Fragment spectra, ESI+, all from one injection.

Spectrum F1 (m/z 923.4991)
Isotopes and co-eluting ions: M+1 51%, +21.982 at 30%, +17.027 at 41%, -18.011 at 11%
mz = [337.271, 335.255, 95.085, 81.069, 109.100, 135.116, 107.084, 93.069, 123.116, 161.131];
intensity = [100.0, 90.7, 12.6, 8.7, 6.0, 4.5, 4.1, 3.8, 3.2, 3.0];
annotation = ["C21H37O3+", "C21H35O3+", "C7H11+", "C6H9+", "C8H13+", "C10H15+", "C8H11+", "", "", ""]
Interpretation: Likely formula C45H80O15P2 ([M+H]+, ion C45H81O15P2+). Class: Glycerophospholipids. (p = 0.82). Elutes at 426 s. Energy setting: 27.
Possible structures for C45H80O15P2 [M+H]+ (probability): CCC=CC=CC=CCCCCCCCCCC(=O)OCC(O)COP(=O)(O)OCC(O)COP(=O)(O)OCC(O)COC(=O)CCCCCCCCC=CC=CCCCCC 30%; other 70%

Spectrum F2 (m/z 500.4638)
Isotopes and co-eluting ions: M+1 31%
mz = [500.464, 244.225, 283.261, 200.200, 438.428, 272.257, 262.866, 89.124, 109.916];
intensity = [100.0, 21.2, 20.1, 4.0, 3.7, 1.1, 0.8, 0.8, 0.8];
annotation = ["precursor", "C14H30NO2+", "C18H35O2+", "C12H26NO+", "C28H56NO2+ loss of C2H6O2", "C16H34NO2+", "", "", ""]
Interpretation: Likely formula C30H61NO4 ([M+H]+, ion C30H62NO4+). (p = 0.74). Elutes at 424 s. Energy setting: 27.
Possible structures for C30H61NO4 [M+H]+ (probability): CCCCCCCCCCCCCCCC(=O)OCCN(CCCCCCCC)CCOCCO (in silico) 20%; other 80%

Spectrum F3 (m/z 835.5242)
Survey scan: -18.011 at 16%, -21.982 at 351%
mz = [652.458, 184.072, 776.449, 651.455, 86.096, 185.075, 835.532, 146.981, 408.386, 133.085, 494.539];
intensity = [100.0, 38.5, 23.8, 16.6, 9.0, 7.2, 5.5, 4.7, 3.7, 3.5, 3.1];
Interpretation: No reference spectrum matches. Formula: undetermined. Losses from the precursor: C3H9N to 776.449. By mass alone: 86.096 C5H12N+. Elutes at 426 s. Energy setting: 27.

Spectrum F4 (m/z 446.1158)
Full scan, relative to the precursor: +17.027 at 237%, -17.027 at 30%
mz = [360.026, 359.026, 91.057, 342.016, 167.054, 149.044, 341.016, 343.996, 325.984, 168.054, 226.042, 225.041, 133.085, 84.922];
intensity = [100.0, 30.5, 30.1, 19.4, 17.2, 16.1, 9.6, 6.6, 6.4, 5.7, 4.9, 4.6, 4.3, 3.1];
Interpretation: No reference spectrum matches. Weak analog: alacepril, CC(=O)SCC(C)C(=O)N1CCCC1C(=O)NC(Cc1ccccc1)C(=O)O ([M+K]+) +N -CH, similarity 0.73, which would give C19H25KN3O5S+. Formula: undetermined. Elutes at 425 s. Energy setting: 27.

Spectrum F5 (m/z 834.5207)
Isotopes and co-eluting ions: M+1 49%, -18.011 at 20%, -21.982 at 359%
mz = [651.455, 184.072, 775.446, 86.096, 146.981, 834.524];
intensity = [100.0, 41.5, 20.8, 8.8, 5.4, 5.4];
annotation = ["", "", "C41H69NaO10P+ loss of C3H9N", "C5H12N+", "C2H5NaO4P+", "precursor"]
Interpretation: Best ion formula, uncertain: C44H78NNaO10P+. Class: Glycerophospholipids. Another ion of the same compound would help confirm this. (p = 0.86). Elutes at 426 s. Energy setting: 27.

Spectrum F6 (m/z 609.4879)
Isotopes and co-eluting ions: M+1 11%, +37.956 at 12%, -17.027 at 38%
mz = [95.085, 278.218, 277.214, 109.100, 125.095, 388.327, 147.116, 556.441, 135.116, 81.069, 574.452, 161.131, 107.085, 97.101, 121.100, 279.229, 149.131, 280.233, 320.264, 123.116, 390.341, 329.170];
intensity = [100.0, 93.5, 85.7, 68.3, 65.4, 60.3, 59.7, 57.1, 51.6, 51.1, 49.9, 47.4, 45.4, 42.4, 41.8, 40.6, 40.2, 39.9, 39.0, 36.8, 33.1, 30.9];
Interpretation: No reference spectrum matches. Formula: undetermined. By mass alone: 147.116 C11H15+, 135.116 C10H15+, 123.116 C9H15+, 121.100 C9H13+, 109.100 C8H13+, 107.085 C8H11+, 97.101 C7H13+, 95.085 C7H11+, 81.069 C6H9+. Elutes at 423 s. Energy setting: 27.

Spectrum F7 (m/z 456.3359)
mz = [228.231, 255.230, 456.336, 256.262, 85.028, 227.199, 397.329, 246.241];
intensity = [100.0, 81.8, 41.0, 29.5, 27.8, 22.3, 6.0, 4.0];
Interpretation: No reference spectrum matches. Tentative formulas, best first: C25H46NO6+, score 0.24. By mass alone: 85.028 C4H5O2+. The spectrum may be mixed. Elutes at 426 s. Energy setting: 27.

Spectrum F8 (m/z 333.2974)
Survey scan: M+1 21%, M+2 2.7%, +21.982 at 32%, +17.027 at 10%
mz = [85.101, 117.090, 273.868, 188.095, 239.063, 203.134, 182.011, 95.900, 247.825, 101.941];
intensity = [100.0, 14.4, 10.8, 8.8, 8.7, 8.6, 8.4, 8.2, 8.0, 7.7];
annotation = ["C6H13+", "C6H13O2+", "", "", "", "", "", "", "", ""]
Interpretation: Best ion formula, uncertain: C19H41O4+. A better scan would help confirm this. (p = 0.73). Elutes at 425 s. Energy setting: 27.
Possible structures for C19H40O4 [M+H]+ (probability): 1-[1-(1-decoxypropan-2-yloxy)propan-2-yloxy]propan-2-ol, CCCCCCCCCCOCC(C)OCC(C)OCC(C)O 10%; other 90%

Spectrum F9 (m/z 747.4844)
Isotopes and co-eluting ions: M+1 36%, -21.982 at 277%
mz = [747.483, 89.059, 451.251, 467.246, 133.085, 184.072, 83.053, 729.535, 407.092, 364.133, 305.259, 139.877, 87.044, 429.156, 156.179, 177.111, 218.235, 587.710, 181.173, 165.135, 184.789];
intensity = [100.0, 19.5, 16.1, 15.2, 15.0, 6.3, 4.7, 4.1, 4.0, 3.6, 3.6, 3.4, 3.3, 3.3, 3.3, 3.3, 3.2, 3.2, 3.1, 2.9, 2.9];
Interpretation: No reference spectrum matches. Formula: undetermined. By mass alone: 89.059 C4H9O2+, 87.044 C4H7O2+. Often a marker: 89.059 (polyethylene glycol unit); isomers are possible. Elutes at 423 s. Energy setting: 27.

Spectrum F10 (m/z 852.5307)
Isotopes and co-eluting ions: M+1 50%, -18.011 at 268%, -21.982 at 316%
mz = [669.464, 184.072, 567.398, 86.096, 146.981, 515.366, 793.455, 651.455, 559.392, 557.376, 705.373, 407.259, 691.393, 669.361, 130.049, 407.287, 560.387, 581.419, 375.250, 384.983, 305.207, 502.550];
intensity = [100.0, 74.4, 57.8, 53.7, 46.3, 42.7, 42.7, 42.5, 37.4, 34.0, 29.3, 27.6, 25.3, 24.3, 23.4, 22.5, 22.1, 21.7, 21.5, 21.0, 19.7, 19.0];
annotation = ["", "", "", "C5H12N+", "C2H5NaO4P+", "", "C41H71NaO11P+ loss of C3H9N", "", "", "", "", "", "", "", "C5H8NO3+", "", "", "", "", "", "", ""]
Interpretation: Likely formula C44H80NO11P ([M+Na]+, ion C44H80NNaO11P+). A better scan would help confirm this. (p = 0.71). Elutes at 423 s. Energy setting: 27.

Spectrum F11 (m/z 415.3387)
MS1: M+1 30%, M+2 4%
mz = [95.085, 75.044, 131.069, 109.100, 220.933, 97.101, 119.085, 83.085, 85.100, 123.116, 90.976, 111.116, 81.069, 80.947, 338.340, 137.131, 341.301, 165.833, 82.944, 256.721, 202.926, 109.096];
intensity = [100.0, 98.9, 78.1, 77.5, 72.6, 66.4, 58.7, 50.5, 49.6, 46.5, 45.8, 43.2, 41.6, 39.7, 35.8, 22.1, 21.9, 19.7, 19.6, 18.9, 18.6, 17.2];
annotation = ["C7H11+", "C3H7O2+", "C6H11O3+", "C8H13+", "", "C7H13+", "C9H11+", "C6H11+", "C6H13+", "C9H15+", "", "C8H15+", "C6H9+", "", "", "C10H17+", "C21H41O3+ loss of C3H6O2", "", "", "", "", ""]
Interpretation: Likely formula C24H46O5 ([M+H]+, ion C24H47O5+). (p = 0.79). Elutes at 423 s. Energy setting: 27.

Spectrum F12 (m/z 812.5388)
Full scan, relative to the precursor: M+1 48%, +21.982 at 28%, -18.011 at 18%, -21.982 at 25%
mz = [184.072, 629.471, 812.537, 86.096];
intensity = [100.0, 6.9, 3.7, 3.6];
annotation = ["C5H15NO4P+", "", "precursor", ""]
Interpretation: Tentatively CCCCCC=CCC1OC1CCCCCCCC(=O)OC(COC(=O)CCCCCCCCc1oc(CCC)c(C)c1C)COP(=O)([O-])OCC[N+](C)(C)C or a related isomer (C44H78NO10P, [M+H]+). Class: Glycerophospholipids. (p = 0.51). Elutes at 425 s. Energy setting: 27.

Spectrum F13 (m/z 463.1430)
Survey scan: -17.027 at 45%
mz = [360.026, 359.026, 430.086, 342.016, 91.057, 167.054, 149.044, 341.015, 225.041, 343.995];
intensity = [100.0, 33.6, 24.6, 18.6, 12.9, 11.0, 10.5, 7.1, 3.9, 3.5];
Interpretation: Reads as siloxane background ion. A better scan would help confirm this. (p = 0.93). Elutes at 426 s. Energy setting: 27.

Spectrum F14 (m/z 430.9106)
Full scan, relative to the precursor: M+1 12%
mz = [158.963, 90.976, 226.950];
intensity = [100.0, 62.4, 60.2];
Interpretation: Reads as inorganic or metal-containing ion. (p = 0.80). Elutes at 424 s. Energy setting: 27.

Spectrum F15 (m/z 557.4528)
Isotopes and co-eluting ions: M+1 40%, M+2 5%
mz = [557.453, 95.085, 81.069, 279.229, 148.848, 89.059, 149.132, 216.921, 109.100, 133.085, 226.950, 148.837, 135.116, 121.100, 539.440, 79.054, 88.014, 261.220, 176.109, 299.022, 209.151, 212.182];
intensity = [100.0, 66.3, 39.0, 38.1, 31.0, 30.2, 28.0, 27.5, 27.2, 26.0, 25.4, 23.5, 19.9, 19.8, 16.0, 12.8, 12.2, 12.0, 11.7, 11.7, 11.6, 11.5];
annotation = ["precursor", "C7H11+", "C6H9+", "C18H31O2+", "", "", "C11H17+", "", "C8H13+", "", "", "", "C10H15+", "C9H13+", "C36H59O3+ loss of H2O", "C6H7+", "", "C18H29O+", "", "", "C13H21O2+", ""]
Interpretation: Composition C36H61O4+; not identified further. A better scan would help confirm this. (p = 0.97). Elutes at 425 s. Energy setting: 27.

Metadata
Organism: Helicoverpa armigera
MS platform: Thermo Fusion Tribrid Orbitrap
Method: positive mode
Material: whole larvae
Time: early response (0.5-6 h)
Medium: artificial diet
Treatment: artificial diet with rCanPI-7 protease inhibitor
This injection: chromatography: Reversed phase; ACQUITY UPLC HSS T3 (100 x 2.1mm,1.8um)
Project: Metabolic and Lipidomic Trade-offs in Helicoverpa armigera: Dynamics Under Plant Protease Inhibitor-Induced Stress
